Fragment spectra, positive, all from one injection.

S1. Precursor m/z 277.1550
(86.061;123) C4H8NO+ (loss of C11H13NO2)
(86.097;239) C5H12N+ (loss of C10H9NO3)
(107.050;226) C7H7O+ (loss of C8H14N2O2)
(120.081;289) C8H10N+ (loss of C7H11NO3)
(136.076;725) C8H10NO+ (loss of C7H11NO2)
(171.113;145) C8H15N2O2+ (loss of C7H6O)
(180.102;486) C10H14NO2+ (loss of C5H7NO)
(180.888;180)
(197.891;579)
(215.902;367)
(235.870;140)
(249.160;119) C14H21N2O2+ (loss of CO)
(253.881;1000)
(277.154;905) precursor
Call: The ion is C15H21N2O3+. Likely class: Carboxylic acids and derivatives. (p = 1.00). Observed at 16 s.

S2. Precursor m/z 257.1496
(84.045;78) C4H6NO+ (loss of C8H15NO3)
(86.061;70) C4H8NO+ (loss of C8H13NO3)
(86.097;186) C5H12N+ (loss of C7H9NO4)
(98.061;1000) C5H8NO+ (loss of C7H13NO3)
(98.097;126) C6H12N+ (loss of C6H9NO4)
(116.071;62) C5H10NO2+ (loss of C7H11NO2)
(126.055;573) C6H8NO2+ (loss of C6H13NO2)
(129.066;171) C5H9N2O2+ (loss of C7H12O2)
(169.134;59) C9H17N2O+ (loss of C3H4O3)
(181.134;90) C10H17N2O+ (loss of C2H4O3)
(197.129;441) C10H17N2O2+ (loss of C2H4O2)
(211.144;460) C11H19N2O2+ (loss of CH2O2)
(225.124;258) C11H17N2O3+ (loss of CH4O)
(257.150;64) precursor
Call: Tentative composition C12H21N2O4+. This spectrum alone may not be enough to confirm it. (p = 0.59). Observed at 17 s.

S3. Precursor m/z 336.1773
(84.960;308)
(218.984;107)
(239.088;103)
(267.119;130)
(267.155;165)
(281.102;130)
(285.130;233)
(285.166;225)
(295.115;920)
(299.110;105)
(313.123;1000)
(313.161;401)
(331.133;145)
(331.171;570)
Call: No confident match or formula. Observed at 35 s.

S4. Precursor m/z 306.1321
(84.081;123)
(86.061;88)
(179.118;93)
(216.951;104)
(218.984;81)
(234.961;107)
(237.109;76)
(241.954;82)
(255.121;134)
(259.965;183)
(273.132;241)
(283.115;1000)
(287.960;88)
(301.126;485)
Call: Small ions: 86.061 C4H8NO+, 84.081 C5H10N+. Observed at 37 s.

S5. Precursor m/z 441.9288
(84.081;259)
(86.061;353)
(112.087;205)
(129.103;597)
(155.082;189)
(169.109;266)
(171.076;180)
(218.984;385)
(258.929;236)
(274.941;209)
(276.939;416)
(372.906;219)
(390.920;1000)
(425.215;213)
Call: Small ions: 171.076 C7H11N2O3+, 169.109 C7H13N4O+, 155.082 C7H11N2O2+, 129.103 C6H13N2O+, 112.087 C5H10N3+, 86.061 C4H8NO+, 84.081 C5H10N+. Observed at 38 s.

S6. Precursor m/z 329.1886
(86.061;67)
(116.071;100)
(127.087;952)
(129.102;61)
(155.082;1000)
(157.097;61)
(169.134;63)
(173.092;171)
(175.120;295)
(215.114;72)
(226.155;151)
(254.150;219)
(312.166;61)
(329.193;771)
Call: Small ions: 173.092 C7H13N2O3+, 169.134 C9H17N2O+, 157.097 C7H13N2O2+, 155.082 C7H11N2O2+, 129.102 C6H13N2O+, 127.087 C6H11N2O+, 116.071 C5H10NO2+, 86.061 C4H8NO+. Observed at 46 s.

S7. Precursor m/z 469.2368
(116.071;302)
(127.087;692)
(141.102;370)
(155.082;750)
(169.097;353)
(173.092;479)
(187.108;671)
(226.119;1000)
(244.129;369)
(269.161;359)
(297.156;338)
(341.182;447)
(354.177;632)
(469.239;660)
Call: Small ions: 173.092 C7H13N2O3+, 169.097 C8H13N2O2+, 155.082 C7H11N2O2+, 141.102 C7H13N2O+, 127.087 C6H11N2O+, 116.071 C5H10NO2+. Observed at 54 s.

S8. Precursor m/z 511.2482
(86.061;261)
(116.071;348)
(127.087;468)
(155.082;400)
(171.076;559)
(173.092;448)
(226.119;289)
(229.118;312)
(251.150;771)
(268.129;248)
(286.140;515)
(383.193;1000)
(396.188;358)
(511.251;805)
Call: Small ions: 173.092 C7H13N2O3+, 171.076 C7H11N2O3+, 155.082 C7H11N2O2+, 127.087 C6H11N2O+, 116.071 C5H10NO2+, 86.061 C4H8NO+. Observed at 56 s.

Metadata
Species: Alteromonas
MS platform: Q Exactive
Genotype: wild type
Extract: PPL SPE, not acidified
Method: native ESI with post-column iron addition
Medium: iron-free medium
Study: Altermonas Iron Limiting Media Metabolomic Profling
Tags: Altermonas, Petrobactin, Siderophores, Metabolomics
